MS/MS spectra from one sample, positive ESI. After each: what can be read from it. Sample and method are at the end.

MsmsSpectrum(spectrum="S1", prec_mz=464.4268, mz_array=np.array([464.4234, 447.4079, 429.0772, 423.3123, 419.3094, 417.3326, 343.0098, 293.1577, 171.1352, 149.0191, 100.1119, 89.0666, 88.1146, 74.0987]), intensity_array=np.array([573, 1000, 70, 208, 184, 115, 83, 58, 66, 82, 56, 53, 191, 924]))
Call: Ion formula probably C26H58NO5+. A better scan would help confirm this. Retention time: 4.6 min.

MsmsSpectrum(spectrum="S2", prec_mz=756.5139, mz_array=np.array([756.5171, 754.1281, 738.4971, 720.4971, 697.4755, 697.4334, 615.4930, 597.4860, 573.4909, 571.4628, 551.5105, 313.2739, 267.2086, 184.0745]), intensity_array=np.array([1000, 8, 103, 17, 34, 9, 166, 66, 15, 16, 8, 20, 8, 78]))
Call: Ion formula probably C41H75NO9P+. Estimated probability 0.86. Retention time: 4.6 min.
Peaks:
267.2086 C13H32O3P+
313.2739 C19H37O3+
573.4909 C37H65O4+
615.4930 C39H68O3P+
697.4755 C39H70O8P+
720.4971 C41H71NO7P+
756.5171 C41H75NO9P+ (precursor)

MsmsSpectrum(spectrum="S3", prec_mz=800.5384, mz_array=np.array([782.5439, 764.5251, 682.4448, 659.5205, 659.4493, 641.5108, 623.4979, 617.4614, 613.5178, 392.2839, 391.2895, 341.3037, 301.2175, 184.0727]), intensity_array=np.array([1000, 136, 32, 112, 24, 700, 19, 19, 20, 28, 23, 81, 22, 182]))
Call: Ion formula probably C43H79NO10P+. Likely class: Glycerophospholipids. Estimated probability 0.80. Retention time: 4.6 min.
Peaks:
341.3037 C21H41O3+
764.5251 C43H75NO8P+

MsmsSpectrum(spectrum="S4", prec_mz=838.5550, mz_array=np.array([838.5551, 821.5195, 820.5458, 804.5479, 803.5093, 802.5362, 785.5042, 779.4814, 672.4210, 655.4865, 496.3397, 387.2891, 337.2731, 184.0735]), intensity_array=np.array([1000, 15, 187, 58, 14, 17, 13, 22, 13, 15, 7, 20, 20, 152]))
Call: The ion is C46H81NO10P+. Likely class: Glycerophospholipids. A better scan would help confirm this. Estimated probability 0.90. Retention time: 4.7 min.
Peaks:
337.2731 C21H37O3+
387.2891 C25H39O3+
672.4210 C35H63NO9P+
779.4814 C43H72O10P+
802.5362 C46H77NO8P+
820.5458 C46H79NO9P+
838.5551 C46H81NO10P+ (precursor)

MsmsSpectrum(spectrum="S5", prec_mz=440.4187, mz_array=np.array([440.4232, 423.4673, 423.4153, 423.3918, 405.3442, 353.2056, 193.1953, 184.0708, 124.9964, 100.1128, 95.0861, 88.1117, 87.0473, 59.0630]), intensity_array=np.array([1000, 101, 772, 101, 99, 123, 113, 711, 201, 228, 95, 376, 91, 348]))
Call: Neutral losses: NH3 to 423.3918. Low-mass fragments fit 100.1128 C6H14N+, 95.0861 C7H11+, 88.1117 C5H14N+. No formula scored well. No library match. Retention time: 4.7 min.

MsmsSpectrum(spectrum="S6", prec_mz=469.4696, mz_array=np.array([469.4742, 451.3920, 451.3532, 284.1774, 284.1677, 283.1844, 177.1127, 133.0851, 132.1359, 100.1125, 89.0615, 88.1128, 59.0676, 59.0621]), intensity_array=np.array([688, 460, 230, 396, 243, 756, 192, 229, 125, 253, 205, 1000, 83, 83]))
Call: Low-mass fragments fit 100.1125 C6H14N+, 88.1128 C5H14N+. No formula scored well. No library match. Retention time: 4.7 min.

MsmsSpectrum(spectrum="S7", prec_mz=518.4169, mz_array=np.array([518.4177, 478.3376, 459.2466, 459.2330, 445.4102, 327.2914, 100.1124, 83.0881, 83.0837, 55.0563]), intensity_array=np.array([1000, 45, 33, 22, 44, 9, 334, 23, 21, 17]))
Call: Low-mass fragments fit 100.1124 C6H14N+. Candidate ion formulas, none certain: C32H56NO4+, score 0.20. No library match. Retention time: 4.7 min.

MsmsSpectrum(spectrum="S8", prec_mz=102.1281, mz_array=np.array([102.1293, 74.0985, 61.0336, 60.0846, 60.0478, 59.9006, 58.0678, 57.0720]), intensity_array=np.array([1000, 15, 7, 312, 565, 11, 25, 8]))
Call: Ion formula probably C6H16N+. Retention time: 4.8 min.

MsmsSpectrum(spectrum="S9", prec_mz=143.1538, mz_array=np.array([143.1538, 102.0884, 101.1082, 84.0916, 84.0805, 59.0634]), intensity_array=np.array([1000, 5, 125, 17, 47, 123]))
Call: C8H19N2+; most likely C8H18N2 as [M+H]+. No structure assigned. Likely class: Organonitrogen compounds. Estimated probability 0.87. Retention time: 4.8 min.
Ranked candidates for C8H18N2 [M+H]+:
N,N'-di(propan-2-yl)ethene-1,2-diamine, CC(C)NC=CNC(C)C (0.06)
N,N'-di(propan-2-yl)ethanimidamide, CC(=NC(C)C)NC(C)C (0.06)
none of these (0.88)
Peaks:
84.0805 C5H10N+
101.1082 C5H13N2+
143.1538 C8H19N2+ (precursor)

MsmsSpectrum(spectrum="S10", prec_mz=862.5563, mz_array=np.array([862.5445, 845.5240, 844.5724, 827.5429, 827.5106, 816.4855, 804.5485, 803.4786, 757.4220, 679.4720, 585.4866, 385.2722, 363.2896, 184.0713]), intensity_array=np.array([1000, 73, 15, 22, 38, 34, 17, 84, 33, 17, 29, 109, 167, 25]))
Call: Ion formula probably C48H81NO10P+. Retention time: 4.8 min.
Peaks:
363.2896 C23H39O3+
585.4866 C38H65O4+
804.5485 C46H79NO8P+
827.5429 C48H78NO8P+•

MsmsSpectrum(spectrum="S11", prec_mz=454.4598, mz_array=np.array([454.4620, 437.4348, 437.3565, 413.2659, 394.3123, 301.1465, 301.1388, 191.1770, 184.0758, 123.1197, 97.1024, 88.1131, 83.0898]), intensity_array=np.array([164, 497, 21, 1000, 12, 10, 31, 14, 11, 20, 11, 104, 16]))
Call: Ion formula probably C29H60NO2+. Some main peaks are unassigned, so the spectrum may be mixed. Retention time: 4.8 min.

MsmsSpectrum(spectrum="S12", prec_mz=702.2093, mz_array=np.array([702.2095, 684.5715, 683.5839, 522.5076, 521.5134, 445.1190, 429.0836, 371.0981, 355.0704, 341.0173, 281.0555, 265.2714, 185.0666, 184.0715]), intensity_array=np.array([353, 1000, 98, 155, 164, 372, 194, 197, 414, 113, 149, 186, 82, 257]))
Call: Likely siloxane background ion. A better scan would help confirm this. Estimated probability 0.93. Retention time: 4.8 min.

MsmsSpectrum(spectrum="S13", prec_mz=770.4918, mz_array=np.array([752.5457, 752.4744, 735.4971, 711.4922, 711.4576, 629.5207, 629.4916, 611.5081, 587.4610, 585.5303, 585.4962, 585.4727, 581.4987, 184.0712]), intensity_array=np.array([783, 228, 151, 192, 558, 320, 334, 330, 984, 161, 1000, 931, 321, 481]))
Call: Tentatively the lipid PS 35:4 (C41H72NO10P, [M+H]+). Estimated probability 0.59. Retention time: 4.8 min.
Peaks:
585.4727 C34H65O7+
587.4610 C37H64O3P+
611.5081 C40H67O4+
629.4916 C36H70O6P+
711.4576 C39H68O9P+

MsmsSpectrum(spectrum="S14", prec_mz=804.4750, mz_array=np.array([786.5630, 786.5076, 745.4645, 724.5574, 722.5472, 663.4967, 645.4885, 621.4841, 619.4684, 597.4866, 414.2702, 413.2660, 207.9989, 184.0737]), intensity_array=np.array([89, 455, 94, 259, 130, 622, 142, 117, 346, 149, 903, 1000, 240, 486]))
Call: Likely the lipid PS 36:5 (C42H72NO10P, [M+Na]+). This ion alone may not settle the call. Estimated probability 0.78. Retention time: 4.8 min.
Peaks:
207.9989 C3H8NNaO6P+

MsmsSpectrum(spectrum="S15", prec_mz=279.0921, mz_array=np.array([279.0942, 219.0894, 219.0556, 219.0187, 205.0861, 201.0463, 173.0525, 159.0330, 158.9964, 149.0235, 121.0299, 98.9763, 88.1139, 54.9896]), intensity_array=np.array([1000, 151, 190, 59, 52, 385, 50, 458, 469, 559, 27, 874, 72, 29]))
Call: The ion is C18H16OP+. Some main peaks are unassigned, so the spectrum may be mixed. Retention time: 4.8 min.

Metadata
Organism: Mus musculus
Study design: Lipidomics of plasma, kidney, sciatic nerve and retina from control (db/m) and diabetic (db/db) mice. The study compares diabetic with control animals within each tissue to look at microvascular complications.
Sample: genotype: db/m; enos background: +/+; material: kidney; health: control
Data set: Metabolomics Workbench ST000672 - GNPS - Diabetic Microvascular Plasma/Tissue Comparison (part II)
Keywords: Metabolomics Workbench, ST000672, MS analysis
